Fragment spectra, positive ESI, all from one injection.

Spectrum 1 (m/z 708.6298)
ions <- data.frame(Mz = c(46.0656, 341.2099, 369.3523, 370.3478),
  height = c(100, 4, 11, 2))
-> Formula candidates: C47H82NO3+ 0.87. Under C47H82NO3+: fragment formulas: 369.3523 C27H45+, 341.2099 C22H29O3+.

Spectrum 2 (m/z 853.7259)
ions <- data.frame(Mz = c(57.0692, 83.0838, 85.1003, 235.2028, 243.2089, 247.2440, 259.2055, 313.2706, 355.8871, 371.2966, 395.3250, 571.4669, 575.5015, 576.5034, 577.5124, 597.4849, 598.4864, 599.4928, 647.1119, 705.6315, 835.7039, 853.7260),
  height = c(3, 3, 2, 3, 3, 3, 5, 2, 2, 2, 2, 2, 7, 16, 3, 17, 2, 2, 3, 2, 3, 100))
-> Best ion formula, uncertain: C53H98NaO6+.

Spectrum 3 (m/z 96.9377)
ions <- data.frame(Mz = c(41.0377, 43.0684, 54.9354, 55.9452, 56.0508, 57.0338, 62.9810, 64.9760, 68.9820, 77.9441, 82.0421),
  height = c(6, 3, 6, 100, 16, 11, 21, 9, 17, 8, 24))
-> Reads as inorganic or metal-containing ion.

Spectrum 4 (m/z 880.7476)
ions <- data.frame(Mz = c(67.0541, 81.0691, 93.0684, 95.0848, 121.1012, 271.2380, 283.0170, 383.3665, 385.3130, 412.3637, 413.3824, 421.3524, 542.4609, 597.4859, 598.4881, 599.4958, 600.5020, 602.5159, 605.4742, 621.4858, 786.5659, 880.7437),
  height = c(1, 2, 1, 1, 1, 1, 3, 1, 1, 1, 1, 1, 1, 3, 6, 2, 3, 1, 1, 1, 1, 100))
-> Low-mass fragments fit 121.1012 C9H13+, 95.0848 C7H11+, 67.0541 C5H7+.

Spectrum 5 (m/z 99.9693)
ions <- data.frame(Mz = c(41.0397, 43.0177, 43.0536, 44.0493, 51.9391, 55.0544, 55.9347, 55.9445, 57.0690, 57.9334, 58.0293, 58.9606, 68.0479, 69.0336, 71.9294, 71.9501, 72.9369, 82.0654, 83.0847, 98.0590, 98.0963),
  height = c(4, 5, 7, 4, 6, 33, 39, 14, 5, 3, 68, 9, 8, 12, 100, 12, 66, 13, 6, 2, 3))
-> No annotation.

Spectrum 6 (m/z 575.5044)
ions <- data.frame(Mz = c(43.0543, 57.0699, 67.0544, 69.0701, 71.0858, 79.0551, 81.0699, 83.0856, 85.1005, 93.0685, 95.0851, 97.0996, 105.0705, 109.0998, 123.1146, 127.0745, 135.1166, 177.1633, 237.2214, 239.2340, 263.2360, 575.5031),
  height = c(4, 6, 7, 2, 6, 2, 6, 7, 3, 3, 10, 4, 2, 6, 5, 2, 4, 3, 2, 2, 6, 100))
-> Best ion formula, uncertain: C37H67O4+. Class: Glycerolipids.
Peaks:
- 575.5031 precursor
- 263.2360 C18H31O+
- 237.2214 C16H29O+
- 177.1633 C13H21+
- 135.1166 C10H15+
- 127.0745 C7H11O2+
- 105.0705 C8H9+
- 95.0851 C7H11+
- 85.1005 C6H13+
- 83.0856 C6H11+
- 81.0699 C6H9+
- 79.0551 C6H7+
- 71.0858 C5H11+
- 69.0701 C5H9+
- 67.0544 C5H7+
- 57.0699 C4H9+
- 43.0543 C3H7+

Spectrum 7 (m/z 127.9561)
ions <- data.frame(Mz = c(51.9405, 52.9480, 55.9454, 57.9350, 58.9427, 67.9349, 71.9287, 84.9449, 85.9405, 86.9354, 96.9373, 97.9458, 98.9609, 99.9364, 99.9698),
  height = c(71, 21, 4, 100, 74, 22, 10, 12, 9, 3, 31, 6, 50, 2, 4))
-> Reads as inorganic or metal-containing ion.

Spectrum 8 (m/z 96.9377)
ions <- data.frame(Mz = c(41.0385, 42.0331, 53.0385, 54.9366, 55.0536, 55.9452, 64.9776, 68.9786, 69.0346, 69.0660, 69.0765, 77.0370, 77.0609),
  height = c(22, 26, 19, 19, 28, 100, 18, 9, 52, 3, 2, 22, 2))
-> Reads as inorganic or metal-containing ion.

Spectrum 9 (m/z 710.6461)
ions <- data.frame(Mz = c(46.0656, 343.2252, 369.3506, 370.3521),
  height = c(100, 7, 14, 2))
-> Formula candidates: C47H84NO3+ 0.75. Under C47H84NO3+: peaks explained: 369.3506 C27H45+, 343.2252 C22H31O3+.

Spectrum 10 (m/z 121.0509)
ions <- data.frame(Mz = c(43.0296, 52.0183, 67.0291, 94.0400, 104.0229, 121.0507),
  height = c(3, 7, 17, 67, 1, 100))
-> [M+H]+ of C5H4N4, probably Purine, c1ncc2nc[nH]c2n1.
Peaks:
- 121.0507 precursor
- 94.0400 C4H4N3+
- 67.0291 C3H3N2+
- 52.0183 C3H2N+
Structure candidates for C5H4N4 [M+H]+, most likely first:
- Purine, c1ncc2nc[nH]c2n1: 86%
- none of these: 14%

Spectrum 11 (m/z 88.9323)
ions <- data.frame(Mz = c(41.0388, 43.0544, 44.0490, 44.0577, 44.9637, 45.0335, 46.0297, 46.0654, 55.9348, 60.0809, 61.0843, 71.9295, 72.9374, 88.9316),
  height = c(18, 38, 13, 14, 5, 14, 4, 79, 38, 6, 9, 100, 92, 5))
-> Probably not a sample metabolite as such: iron adduct ion, FeHO2+.

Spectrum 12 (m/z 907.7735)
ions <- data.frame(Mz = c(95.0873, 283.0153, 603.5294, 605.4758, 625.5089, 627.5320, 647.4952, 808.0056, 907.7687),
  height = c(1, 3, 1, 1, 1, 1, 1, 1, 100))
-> Best ion formula, uncertain: C57H104NaO6+.

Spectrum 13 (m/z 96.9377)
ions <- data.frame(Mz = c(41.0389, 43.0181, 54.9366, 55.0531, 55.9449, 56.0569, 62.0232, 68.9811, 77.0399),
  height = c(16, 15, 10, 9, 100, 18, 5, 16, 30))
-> Reads as inorganic or metal-containing ion.

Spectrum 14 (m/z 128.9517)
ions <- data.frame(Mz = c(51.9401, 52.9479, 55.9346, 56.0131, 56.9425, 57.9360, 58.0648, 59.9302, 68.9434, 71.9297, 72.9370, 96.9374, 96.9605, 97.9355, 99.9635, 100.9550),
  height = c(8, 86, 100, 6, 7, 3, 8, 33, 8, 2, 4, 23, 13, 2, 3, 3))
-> Reads as inorganic or metal-containing ion.

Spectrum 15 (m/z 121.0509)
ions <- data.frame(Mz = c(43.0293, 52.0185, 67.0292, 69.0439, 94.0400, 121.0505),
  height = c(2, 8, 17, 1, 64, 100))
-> [M+H]+ of C5H4N4, probably Purine, c1ncc2nc[nH]c2n1.
Peaks:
- 121.0505 precursor
- 94.0400 C4H4N3+
- 67.0292 C3H3N2+
- 52.0185 C3H2N+
Structure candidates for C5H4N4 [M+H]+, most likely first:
- Purine, c1ncc2nc[nH]c2n1: 86%
- none of these: 14%

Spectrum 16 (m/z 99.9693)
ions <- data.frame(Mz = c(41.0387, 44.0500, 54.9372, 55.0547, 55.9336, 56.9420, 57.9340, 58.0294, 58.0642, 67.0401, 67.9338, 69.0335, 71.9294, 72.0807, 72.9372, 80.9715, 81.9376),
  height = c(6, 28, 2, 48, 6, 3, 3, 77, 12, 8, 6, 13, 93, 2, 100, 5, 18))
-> No confident match or formula.

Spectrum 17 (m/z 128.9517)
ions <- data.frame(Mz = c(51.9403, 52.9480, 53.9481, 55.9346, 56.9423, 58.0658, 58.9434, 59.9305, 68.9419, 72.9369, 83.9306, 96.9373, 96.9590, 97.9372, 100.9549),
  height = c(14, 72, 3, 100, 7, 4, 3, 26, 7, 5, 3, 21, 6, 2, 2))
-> Reads as inorganic or metal-containing ion.

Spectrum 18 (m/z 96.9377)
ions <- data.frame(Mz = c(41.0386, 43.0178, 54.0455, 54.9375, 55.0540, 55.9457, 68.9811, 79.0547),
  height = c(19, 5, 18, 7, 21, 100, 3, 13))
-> Reads as inorganic or metal-containing ion.

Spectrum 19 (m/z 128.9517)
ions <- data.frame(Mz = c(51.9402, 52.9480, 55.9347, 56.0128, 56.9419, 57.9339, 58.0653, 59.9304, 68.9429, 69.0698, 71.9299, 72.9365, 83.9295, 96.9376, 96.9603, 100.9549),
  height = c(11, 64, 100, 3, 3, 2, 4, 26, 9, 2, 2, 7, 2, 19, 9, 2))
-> Reads as inorganic or metal-containing ion.

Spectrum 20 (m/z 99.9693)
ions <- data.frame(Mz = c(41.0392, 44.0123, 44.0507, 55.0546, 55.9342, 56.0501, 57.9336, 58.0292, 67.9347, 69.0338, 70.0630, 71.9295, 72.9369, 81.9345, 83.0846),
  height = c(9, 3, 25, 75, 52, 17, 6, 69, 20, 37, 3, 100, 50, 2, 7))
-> Not annotated.

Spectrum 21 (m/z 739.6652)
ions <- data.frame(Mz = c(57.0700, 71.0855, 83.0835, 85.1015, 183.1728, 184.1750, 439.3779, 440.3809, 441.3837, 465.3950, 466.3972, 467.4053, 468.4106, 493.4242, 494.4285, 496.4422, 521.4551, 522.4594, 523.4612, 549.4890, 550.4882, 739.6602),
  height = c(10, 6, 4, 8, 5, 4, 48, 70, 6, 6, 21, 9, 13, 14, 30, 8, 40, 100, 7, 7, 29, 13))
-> Low-mass fragments fit 85.1015 C6H13+, 71.0855 C5H11+, 57.0700 C4H9+.

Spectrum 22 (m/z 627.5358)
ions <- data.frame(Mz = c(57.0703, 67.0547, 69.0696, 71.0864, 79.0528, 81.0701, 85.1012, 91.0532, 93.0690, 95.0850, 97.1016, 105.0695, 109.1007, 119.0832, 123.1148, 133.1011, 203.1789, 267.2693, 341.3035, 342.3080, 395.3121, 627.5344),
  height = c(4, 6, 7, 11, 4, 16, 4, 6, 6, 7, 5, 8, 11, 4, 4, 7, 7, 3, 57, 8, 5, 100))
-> C41H71O4+; most likely C41H72O5 as [M+H-H2O]+. No structure assigned.
Peaks:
- 627.5344 precursor
- 341.3035 C21H41O3+
- 203.1789 C15H23+
- 133.1011 C10H13+
- 109.1007 C8H13+
- 105.0695 C8H9+
- 97.1016 C7H13+
- 95.0850 C7H11+
- 93.0690 C7H9+
- 91.0532 C7H7+
- 85.1012 C6H13+
- 81.0701 C6H9+
- 71.0864 C5H11+
- 69.0696 C5H9+
- 67.0547 C5H7+
- 57.0703 C4H9+

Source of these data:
Species: Homo sapiens
MS platform: 6545 Q-TOF LC/MS
Run details: dose: 15 uL injection
Dataset: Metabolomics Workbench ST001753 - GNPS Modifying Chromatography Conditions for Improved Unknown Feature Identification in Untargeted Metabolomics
